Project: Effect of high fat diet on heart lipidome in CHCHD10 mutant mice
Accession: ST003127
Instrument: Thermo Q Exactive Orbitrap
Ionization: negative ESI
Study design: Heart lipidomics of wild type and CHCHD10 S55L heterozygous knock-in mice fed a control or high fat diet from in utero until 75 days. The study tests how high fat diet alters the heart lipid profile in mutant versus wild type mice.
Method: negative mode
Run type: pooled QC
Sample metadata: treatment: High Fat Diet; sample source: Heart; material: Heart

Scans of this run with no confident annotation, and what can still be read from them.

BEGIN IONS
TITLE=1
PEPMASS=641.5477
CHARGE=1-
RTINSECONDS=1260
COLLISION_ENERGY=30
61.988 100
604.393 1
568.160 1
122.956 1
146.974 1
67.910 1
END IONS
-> Formula candidates: C37H73N2O6- (64% of fragment height).

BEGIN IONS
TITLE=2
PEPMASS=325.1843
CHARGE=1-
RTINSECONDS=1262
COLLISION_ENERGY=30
325.184 100 C18H29O3S- precursor
183.012 6 C8H7O3S-
105.102 1
92.956 1
END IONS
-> Ion formula probably C18H29O3S-.
Candidates for C18H30O3S [M-H]-, with the chance of each: Dodecylbenzenesulfonic acid, CCCCCCCCCCCCc1ccc(S(=O)(=O)O)cc1: 0.30; not listed: 0.70

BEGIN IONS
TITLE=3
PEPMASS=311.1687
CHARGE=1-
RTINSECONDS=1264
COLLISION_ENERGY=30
311.169 100 C17H27O3S- precursor
183.012 8 C8H7O3S-
174.956 2
309.080 1
128.165 1
179.962 1
END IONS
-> Ion formula probably C17H27O3S-.
Candidates for C17H28O3S [M-H]-, with the chance of each: C11-LAS, CCCCCCC(CCCC)c1ccc(S(=O)(=O)O)cc1: 0.18; 4-undecan-3-ylbenzenesulfonic acid, CCCCCCCCC(CC)c1ccc(S(=O)(=O)O)cc1: 0.04; 4-undecylbenzenesulfonic acid, CCCCCCCCCCCc1ccc(S(=O)(=O)O)cc1: 0.04; not listed: 0.74

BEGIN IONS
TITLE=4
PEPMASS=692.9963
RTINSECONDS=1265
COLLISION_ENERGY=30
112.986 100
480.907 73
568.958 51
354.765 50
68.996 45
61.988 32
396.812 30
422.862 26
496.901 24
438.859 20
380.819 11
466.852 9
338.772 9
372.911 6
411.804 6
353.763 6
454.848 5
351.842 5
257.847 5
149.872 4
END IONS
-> Likely inorganic or metal-containing ion.

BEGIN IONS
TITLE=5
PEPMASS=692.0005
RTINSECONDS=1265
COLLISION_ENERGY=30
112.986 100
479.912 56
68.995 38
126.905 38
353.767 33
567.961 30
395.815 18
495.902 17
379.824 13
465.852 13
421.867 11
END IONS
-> Likely inorganic or metal-containing ion.

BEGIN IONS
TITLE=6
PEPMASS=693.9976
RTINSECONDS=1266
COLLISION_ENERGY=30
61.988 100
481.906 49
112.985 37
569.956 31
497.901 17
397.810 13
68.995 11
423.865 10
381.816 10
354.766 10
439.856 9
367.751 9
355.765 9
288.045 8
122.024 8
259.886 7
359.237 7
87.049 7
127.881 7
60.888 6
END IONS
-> Likely inorganic or metal-containing ion.

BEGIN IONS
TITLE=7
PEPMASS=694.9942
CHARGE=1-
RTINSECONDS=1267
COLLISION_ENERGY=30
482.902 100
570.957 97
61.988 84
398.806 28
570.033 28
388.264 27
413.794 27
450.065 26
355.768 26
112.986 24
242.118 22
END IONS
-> Likely inorganic or metal-containing ion.

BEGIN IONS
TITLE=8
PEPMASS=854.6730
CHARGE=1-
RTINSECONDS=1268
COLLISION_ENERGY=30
89.024 100 C3H5O3-
646.612 98
71.014 77 C3H3O2-
390.374 47 C26H48NO-
808.660 44
303.234 42 C20H31O2-
283.265 36
101.024 32 C4H5O3-
59.013 32 C2H3O2-
638.188 24
113.025 21 C5H5O3-
103.965 21
75.035 18
END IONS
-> Likely formula C48H91NO8 ([M+HCOO]-, ion C49H92NO10-).

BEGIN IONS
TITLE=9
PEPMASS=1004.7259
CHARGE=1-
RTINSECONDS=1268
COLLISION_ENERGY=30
89.025 100 C3H5O3-
113.024 33 C5H5O3-
71.014 33 C3H3O2-
59.013 31 C2H3O2-
530.698 31
857.272 30
958.703 30
532.139 29
533.594 29
225.123 28
119.034 25 C4H7O4-
81.042 25
87.900 24
204.959 24
78.113 22
END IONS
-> Ion formula probably C54H102NO15-.

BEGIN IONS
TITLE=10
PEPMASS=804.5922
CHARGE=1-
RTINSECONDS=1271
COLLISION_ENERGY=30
329.248 100 C22H33O2-
804.590 26 C47H83NO7P- precursor
492.346 24 C25H51NO6P-
285.259 23 C21H33-
78.959 19 O3P-
281.248 16 C18H33O2-
255.233 8 C16H31O2-
196.038 7 C5H11NO5P-
140.011 6 C2H7NO4P-
303.232 5 C20H31O2-
744.599 5
168.043 5 C4H11NO4P-
681.357 4
686.030 4
88.005 3
275.217 3
58.924 3
END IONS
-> Tentatively the lipid PE O-42:6 (C47H84NO7P, [M-H]-).

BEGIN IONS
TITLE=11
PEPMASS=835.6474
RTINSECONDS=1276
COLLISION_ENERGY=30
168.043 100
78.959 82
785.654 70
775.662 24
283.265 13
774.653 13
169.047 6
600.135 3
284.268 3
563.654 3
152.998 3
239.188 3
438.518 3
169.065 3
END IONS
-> Tentatively the lipid SM 41:1;O2 (C46H93N2O6P, [M+Cl]-).

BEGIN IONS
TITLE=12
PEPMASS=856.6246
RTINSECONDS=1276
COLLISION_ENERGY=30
327.233 100 C22H31O2-
78.959 81 O3P-
283.242 77
546.390 39
305.249 38 C20H33O2-
528.379 33
523.555 27
856.629 23 C51H87NO7P- precursor
96.117 22
59.013 21 C2H3O2-
END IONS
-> Tentatively the lipid PE O-46:8 (C51H88NO7P, [M-H]-).

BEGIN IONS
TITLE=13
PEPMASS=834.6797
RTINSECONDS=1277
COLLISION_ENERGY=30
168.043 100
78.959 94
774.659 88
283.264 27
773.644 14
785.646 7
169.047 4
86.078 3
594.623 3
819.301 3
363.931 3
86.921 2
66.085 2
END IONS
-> Likely the lipid SM 40:0;O2 (C45H93N2O6P, [M+HCOO]-). The selected precursor is its M+1 isotope peak.

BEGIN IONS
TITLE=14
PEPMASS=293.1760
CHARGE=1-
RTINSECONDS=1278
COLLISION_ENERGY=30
221.155 100 C14H21O2- (C3H4O2 lost)
236.105 92 C13H16O4-•
220.147 38 C14H20O2-•
193.160 22 C13H21O-
293.178 18 C17H25O4- precursor
192.116 10
249.187 8 C16H25O2- (CO2 lost)
71.014 4
136.090 2
75.909 2
96.960 2
276.848 2
59.937 2
78.953 2
END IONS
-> [M-H]- of C17H26O4; probably CC(C)(C)C1=CC(O)(CCC(=O)O)C=C(C(C)(C)C)C1=O or a near isomer. Class: Prenol lipids.
Candidates for C17H26O4 [M-H]-, with the chance of each: CC(C)(C)C1=CC(O)(CCC(=O)O)C=C(C(C)(C)C)C1=O: 0.46; not listed: 0.54

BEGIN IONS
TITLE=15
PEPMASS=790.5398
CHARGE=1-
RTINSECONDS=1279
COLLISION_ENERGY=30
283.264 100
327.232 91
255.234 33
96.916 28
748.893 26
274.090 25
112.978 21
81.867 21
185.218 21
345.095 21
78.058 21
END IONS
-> Ion formula probably C45H77NO8P-. This scan alone may not settle the call.

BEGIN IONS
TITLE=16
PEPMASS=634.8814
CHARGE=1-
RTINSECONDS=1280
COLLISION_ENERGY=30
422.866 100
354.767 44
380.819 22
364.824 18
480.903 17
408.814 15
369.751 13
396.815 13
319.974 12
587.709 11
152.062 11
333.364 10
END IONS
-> Likely inorganic or metal-containing ion.

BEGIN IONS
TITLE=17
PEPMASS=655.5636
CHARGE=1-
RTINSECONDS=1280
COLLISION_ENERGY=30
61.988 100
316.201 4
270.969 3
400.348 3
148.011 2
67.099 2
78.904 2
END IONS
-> Ion formula probably C38H75N2O6-. Another ion of the same compound would help confirm this.

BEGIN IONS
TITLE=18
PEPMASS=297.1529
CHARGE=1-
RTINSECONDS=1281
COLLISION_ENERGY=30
297.153 100 C16H25O3S- precursor
183.012 10 C8H7O3S-
130.118 2
72.952 1
END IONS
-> Likely formula C16H26O3S ([M-H]-, ion C16H25O3S-).
Candidates for C16H26O3S [M-H]-, with the chance of each: 4-decan-3-ylbenzenesulfonic acid, CCCCCCCC(CC)c1ccc(S(=O)(=O)O)cc1: 0.11; 4-decylbenzenesulfonic acid, CCCCCCCCCCc1ccc(S(=O)(=O)O)cc1: 0.03; not listed: 0.86

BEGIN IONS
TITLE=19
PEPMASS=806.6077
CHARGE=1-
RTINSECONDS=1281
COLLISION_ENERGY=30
331.264 100 C22H35O2-
806.608 20 C47H85NO7P- precursor
492.347 10 C25H51NO6P-
78.959 6 O3P-
474.335 5 C25H49NO5P-
140.012 5 C2H7NO4P-
196.038 4 C5H11NO5P-
295.301 4 C20H39O-
359.295 2
287.275 2
332.267 2
59.013 2
329.247 2
END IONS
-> Ion formula probably C47H85NO7P-. Class: Glycerophospholipids.
